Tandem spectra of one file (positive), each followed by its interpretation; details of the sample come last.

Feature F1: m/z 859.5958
m/z=158.964 I=43
m/z=175.034 I=235 assignment=C8H8NaO3+
m/z=201.122 I=32
m/z=226.952 I=97
m/z=227.080 I=33
m/z=249.061 I=885 assignment=C9H13O8+
m/z=250.065 I=97
m/z=250.119 I=39
m/z=264.134 I=59
m/z=311.006 I=152
m/z=362.924 I=36
m/z=385.037 I=161
m/z=386.040 I=48
m/z=395.067 I=67
m/z=396.112 I=45
m/z=401.105 I=38
m/z=441.297 I=1000
m/z=442.300 I=331
m/z=443.306 I=68
m/z=469.091 I=57
m/z=543.126 I=67
m/z=627.180 I=47
What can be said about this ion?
Tentative composition C52H84NaO8+. This scan alone may not settle the call. Estimated probability 0.90. It comes off at 94 s.
Structure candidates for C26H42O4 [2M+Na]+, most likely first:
29% Diisononyl phthalate, CC(C)CCCCCCOC(=O)c1ccccc1C(=O)OCCCCCCC(C)C
5% Dinonyl phthalate, CCCCCCCCCOC(=O)c1ccccc1C(=O)OCCCCCCCCC
4% bis(2-ethylheptyl) benzene-1,2-dicarboxylate, CCCCCC(CC)COC(=O)c1ccccc1C(=O)OCC(CC)CCCCC
4% bis(2,6-dimethylheptyl) benzene-1,2-dicarboxylate, CC(C)CCCC(C)COC(=O)c1ccccc1C(=O)OCC(C)CCCC(C)C
3% Di(2,6-dimethyl-4-heptyl) phthalate, CC(C)CC(CC(C)C)OC(=O)c1ccccc1C(=O)OC(CC(C)C)CC(C)C
55% other

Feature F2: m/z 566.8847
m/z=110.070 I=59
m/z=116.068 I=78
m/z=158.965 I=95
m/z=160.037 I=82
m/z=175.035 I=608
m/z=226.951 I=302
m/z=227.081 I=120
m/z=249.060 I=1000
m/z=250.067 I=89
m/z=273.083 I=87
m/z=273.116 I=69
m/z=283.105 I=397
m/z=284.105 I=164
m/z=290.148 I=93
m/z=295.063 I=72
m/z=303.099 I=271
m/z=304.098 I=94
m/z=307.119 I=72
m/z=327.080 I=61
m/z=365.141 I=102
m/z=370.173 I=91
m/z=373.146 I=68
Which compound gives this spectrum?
Reads as inorganic or metal-containing ion. This scan alone may not settle the call. Estimated probability 0.53. It comes off at 95 s.

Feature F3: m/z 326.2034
m/z=98.059 I=102 assignment=C5H8NO+
m/z=110.070 I=53 assignment=C5H8N3+
m/z=116.070 I=706 assignment=C5H10NO2+
m/z=117.073 I=36
m/z=127.086 I=59 assignment=C6H11N2O+
m/z=141.102 I=69 assignment=C7H13N2O+
m/z=169.097 I=44 assignment=C8H13N2O2+
m/z=175.034 I=70
m/z=183.149 I=110 assignment=C10H19N2O+
m/z=186.123 I=92 assignment=C8H16N3O2+
m/z=187.108 I=84 assignment=C8H15N2O3+
m/z=211.144 I=64 assignment=C11H19N2O2+
m/z=213.123 I=1000 assignment=C10H17N2O3+
m/z=214.126 I=107
Identity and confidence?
[M+H]+ of C16H27N3O4; a weak lead is Ile-Pro-Pro, CCC(C)C(N)C(=O)N1CCCC1C(=O)N1CCCC1C(=O)O or something close to it. Estimated probability 0.52. It comes off at 99 s.
Structure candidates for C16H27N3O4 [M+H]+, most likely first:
38% Ile-Pro-Pro, CCC(C)C(N)C(=O)N1CCCC1C(=O)N1CCCC1C(=O)O
30% Leu-Pro-Pro, CC(C)CC(N)C(=O)N1CCCC1C(=O)N1CCCC1C(=O)O
32% other

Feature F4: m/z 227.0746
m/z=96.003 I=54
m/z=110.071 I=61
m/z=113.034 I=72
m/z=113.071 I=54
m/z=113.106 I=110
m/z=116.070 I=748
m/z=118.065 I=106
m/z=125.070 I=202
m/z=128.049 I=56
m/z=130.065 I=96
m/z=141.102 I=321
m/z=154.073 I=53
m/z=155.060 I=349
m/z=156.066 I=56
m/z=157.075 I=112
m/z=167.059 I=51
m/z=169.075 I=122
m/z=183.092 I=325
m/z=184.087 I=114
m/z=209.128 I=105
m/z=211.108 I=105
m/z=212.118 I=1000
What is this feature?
Fragments with one fitting formula: 116.070 C5H10NO2+. No confident formula. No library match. It comes off at 98 s.

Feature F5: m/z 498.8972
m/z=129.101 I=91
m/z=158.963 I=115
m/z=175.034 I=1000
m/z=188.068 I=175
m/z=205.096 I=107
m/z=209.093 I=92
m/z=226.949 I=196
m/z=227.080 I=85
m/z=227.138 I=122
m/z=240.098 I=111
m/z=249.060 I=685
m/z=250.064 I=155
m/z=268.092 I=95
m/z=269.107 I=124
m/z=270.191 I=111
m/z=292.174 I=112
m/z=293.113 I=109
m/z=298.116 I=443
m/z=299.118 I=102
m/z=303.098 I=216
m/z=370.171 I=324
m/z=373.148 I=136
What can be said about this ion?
Reads as inorganic or metal-containing ion. This scan alone may not settle the call. Estimated probability 0.64. It comes off at 95 s.

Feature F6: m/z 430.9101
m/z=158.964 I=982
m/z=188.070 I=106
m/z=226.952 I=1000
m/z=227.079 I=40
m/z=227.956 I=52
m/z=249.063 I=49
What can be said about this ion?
Reads as salt cluster ion (C6O6F9Na4+). Estimated probability 0.89. It comes off at 93 s.

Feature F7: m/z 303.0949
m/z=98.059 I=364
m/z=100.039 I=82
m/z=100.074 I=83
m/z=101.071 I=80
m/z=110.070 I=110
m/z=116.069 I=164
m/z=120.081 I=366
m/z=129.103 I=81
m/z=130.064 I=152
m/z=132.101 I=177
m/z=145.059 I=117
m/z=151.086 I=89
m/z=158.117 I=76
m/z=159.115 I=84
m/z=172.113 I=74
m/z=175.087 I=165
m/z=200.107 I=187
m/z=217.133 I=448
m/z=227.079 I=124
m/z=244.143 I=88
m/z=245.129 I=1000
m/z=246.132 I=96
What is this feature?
Fragments with one fitting formula: 116.069 C5H10NO2+, 101.071 C4H9N2O+. No confident formula. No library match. It comes off at 100 s.

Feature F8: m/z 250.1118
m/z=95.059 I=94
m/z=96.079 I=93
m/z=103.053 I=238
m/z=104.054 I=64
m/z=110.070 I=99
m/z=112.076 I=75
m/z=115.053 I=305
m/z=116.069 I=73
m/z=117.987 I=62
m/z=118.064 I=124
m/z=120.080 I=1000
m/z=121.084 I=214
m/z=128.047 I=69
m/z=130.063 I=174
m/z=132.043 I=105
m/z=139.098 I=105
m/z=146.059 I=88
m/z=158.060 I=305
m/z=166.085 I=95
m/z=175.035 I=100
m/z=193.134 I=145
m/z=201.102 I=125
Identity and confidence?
Fragments with one fitting formula: 116.069 C5H10NO2+. No confident formula. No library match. It comes off at 100 s.

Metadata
Sample origin: Photorhabdus or Xenorhabdus
Acquired on: impact
Preparation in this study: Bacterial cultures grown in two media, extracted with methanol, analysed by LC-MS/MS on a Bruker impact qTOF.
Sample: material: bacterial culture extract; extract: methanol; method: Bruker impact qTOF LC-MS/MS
Study: PhotoXeno Thai screen
